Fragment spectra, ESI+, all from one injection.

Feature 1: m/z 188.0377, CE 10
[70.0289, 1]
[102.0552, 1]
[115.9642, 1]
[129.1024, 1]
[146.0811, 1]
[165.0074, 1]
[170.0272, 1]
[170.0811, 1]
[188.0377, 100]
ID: Tentative composition C7H10NO3S+. This scan alone may not settle the call.

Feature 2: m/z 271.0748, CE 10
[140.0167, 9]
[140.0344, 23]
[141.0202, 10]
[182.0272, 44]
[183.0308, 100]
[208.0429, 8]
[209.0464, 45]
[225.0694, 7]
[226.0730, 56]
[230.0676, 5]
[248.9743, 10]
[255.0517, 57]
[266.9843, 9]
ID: Tentative composition C11H15N2O4S+. This scan alone may not settle the call. Much of the strong signal is not assigned to this ion.

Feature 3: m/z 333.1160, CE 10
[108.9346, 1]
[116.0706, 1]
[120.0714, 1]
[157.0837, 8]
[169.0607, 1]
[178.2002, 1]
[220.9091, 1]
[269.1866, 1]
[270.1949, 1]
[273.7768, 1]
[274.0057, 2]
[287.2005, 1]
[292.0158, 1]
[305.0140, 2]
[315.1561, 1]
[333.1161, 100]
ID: Ion C12H22NaO9+, likely [M+Na]+ of C12H22O9; structure open.

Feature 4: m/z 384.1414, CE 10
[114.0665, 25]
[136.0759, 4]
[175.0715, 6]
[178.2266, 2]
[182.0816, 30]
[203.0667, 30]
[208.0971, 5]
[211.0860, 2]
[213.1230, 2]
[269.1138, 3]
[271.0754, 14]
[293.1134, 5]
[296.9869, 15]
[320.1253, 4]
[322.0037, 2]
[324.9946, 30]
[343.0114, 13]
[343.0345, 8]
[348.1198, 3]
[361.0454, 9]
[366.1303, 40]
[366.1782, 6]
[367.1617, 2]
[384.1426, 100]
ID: Mass differences fit H2O to 366.1303, CH2O2 + H2O to 320.1253. Fragments with one fitting formula: 136.0759 C8H10NO+, 114.0665 C4H8N3O+. Candidate ion formulas, none certain: C16H22N3O8+ 0.14.

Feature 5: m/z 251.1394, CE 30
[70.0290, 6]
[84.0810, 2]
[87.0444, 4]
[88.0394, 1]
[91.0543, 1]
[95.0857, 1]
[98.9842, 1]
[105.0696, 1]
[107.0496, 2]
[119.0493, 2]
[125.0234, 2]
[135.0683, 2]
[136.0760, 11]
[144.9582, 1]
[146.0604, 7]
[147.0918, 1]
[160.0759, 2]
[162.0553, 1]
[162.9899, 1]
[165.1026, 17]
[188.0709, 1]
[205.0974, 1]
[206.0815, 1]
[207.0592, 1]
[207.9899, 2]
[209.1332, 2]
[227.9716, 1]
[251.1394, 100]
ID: Tentative composition C13H19N2O3+. Confidence 0.71.
Peak formulas, by exact mass: 70.0290 C3H4NO+ (C10H15NO2 lost) | 84.0810 C5H10N+ (C8H9NO3 lost) | 87.0444 C4H7O2+ (C9H12N2O lost) | 88.0394 C3H6NO2+ (C10H13NO lost) | 91.0543 C7H7+ (C6H12N2O3 lost) | 95.0857 C7H11+ (C6H8N2O3 lost) | 105.0696 C8H9+ (C5H10N2O3 lost) | 107.0496 C7H7O+ (C6H12N2O2 lost) | 119.0493 C8H7O+ (C5H12N2O2 lost) | 125.0234 C6H5O3+ (C7H14N2 lost) | 135.0683 C8H9NO+• | 136.0760 C8H10NO+ (C5H9NO2 lost) | 146.0604 C9H8NO+ (C4H11NO2 lost) | 147.0918 C9H11N2+ (C4H8O3 lost) | 160.0759 C10H10NO+ (C3H9NO2 lost) | 162.0553 C9H8NO2+ (C4H11NO lost) | 165.1026 C9H13N2O+ (C4H6O2 lost) | 188.0709 C11H10NO2+ (C2H9NO lost) | 205.0974 C11H13N2O2+ (C2H6O lost) | 206.0815 C11H12NO3+ (C2H7N lost) | 251.1394 C13H19N2O3+ (precursor)

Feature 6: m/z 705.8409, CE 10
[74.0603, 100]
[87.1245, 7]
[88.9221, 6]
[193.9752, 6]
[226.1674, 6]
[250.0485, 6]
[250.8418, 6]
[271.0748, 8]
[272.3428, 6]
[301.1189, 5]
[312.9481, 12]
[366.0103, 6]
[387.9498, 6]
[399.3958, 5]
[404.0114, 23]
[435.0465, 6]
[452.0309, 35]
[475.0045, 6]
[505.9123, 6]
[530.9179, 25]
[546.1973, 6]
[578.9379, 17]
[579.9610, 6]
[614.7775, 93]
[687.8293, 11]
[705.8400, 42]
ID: Mass differences fit H2O to 687.8293, C3H9NO2 to 614.7775. Fragments with one fitting formula: 74.0603 C3H8NO+.

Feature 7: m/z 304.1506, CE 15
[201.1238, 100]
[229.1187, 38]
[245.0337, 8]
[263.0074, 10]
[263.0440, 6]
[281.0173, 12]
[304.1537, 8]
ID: Ion C12H22N3O6+, likely [M+H]+ of C12H21N3O6; structure open. Confidence 0.81.
Ranked candidates for C12H21N3O6 [M+H]+: gamma-Glu-Val-Gly, CC(C)C(NC(=O)CCC(N)C(=O)O)C(=O)NCC(=O)O (0.15) | Asp-Ile-Gly, CCC(C)C(NC(=O)C(N)CC(=O)O)C(=O)NCC(=O)O (0.08) | Asp-Leu-Gly, CC(C)CC(NC(=O)C(N)CC(=O)O)C(=O)NCC(=O)O (0.07) | Glu-Val-Gly, CC(C)C(NC(=O)C(N)CCC(=O)O)C(=O)NCC(=O)O (0.06) | none of these (0.64)
Peak formulas, by exact mass: 201.1238 C9H17N2O3+ (C3H5NO3 lost) | 229.1187 C10H17N2O4+ (C2H5NO2 lost) | 304.1537 C12H22N3O6+ (precursor)

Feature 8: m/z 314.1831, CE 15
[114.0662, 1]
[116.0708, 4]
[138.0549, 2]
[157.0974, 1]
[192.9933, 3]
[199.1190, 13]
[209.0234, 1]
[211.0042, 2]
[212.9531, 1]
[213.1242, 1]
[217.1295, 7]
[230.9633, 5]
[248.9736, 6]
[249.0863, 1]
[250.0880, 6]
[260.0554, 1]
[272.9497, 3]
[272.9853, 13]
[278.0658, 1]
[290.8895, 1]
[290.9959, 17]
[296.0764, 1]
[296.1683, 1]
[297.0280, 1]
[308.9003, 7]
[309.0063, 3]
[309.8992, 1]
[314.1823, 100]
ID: Fragments with one fitting formula: 157.0974 C7H13N2O2+, 138.0549 C7H8NO2+, 116.0708 C5H10NO2+, 114.0662 C4H8N3O+.

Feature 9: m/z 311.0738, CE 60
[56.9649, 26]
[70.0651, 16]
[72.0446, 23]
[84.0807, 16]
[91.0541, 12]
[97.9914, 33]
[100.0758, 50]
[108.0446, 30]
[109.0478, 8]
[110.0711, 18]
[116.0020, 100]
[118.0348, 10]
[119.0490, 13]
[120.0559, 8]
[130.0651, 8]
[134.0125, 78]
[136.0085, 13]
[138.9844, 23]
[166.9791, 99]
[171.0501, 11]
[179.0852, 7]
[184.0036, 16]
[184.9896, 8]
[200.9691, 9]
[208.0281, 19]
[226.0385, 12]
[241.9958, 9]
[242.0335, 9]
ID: Fragments with one fitting formula: 130.0651 C9H8N+, 120.0559 C6H6N3+, 119.0490 C8H7O+, 110.0711 C5H8N3+, 108.0446 C6H6NO+, 100.0758 C5H10NO+, 91.0541 C7H7+, 84.0807 C5H10N+, 72.0446 C3H6NO+, 70.0651 C4H8N+. Commonly read as 110.0711 (histidine immonium), 84.0807 (lysine or pipecolate immonium), 70.0651 (proline immonium), though other structures fit.

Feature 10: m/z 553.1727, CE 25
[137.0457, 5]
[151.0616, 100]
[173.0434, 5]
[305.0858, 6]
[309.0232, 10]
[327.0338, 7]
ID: Fragments with one fitting formula: 151.0616 C6H7N4O+, 137.0457 C5H5N4O+.

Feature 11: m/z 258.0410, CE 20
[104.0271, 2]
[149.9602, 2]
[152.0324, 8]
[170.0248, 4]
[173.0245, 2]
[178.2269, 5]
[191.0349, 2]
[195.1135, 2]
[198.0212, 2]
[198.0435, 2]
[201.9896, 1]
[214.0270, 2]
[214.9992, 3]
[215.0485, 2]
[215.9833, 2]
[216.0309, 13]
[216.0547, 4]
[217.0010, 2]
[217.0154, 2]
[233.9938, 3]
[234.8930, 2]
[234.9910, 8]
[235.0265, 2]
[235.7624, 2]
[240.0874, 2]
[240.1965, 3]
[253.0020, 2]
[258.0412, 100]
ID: Composition C8H13NNaO5S+; not identified further. This scan alone may not settle the call.

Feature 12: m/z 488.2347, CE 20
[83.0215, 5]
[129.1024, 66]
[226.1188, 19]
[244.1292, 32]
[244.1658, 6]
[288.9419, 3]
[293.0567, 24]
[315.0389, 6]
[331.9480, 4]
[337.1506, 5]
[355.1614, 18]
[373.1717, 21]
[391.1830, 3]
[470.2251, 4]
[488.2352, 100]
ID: Tentatively Ac-SDKP, CC(=O)NC(CO)C(=O)NC(CC(=O)O)C(=O)NC(CCCCN)C(=O)N1CCCC1C(=O)O or a related isomer (C20H33N5O9, [M+H]+). Likely class: Polypeptides. Confidence 0.61.
Ranked candidates for C20H33N5O9 [M+H]+: Ac-SDKP, CC(=O)NC(CO)C(=O)NC(CC(=O)O)C(=O)NC(CCCCN)C(=O)N1CCCC1C(=O)O (0.61) | none of these (0.39)
Peak formulas, by exact mass: 129.1024 C6H13N2O+ | 226.1188 C10H16N3O3+ | 244.1292 C10H18N3O4+ | 244.1658 C11H22N3O3+ | 355.1614 C15H23N4O6+ (C5H11NO3 lost) | 373.1717 C15H25N4O7+ (C5H9NO2 lost) | 391.1830 C15H27N4O8+ (C5H7NO lost) | 470.2251 C20H32N5O8+ (H2O lost) | 488.2352 C20H34N5O9+ (precursor)

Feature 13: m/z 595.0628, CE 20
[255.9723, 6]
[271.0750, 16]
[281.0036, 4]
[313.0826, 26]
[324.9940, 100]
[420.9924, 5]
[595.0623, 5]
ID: Likely inorganic or metal-containing ion. This scan alone may not settle the call. Confidence 0.78.

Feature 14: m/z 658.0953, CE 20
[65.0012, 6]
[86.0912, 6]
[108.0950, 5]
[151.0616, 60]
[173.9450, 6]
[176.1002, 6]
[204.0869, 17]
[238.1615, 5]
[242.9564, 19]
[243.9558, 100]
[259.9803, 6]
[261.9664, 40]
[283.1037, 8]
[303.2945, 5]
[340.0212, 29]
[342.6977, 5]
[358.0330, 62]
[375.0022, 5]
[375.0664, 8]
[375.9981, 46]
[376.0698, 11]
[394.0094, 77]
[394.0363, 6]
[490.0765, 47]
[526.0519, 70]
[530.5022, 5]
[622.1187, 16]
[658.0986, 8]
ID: Mass differences fit HCl to 622.1187, C5H8O4 to 526.0519. Fragments with one fitting formula: 151.0616 C6H7N4O+.

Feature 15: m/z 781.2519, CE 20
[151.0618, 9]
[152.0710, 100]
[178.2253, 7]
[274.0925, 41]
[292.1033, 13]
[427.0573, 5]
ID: Fragments with one fitting formula: 152.0710 C8H10NO2+, 151.0618 C6H7N4O+.

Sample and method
Source given for the study: Homo sapiens
Title: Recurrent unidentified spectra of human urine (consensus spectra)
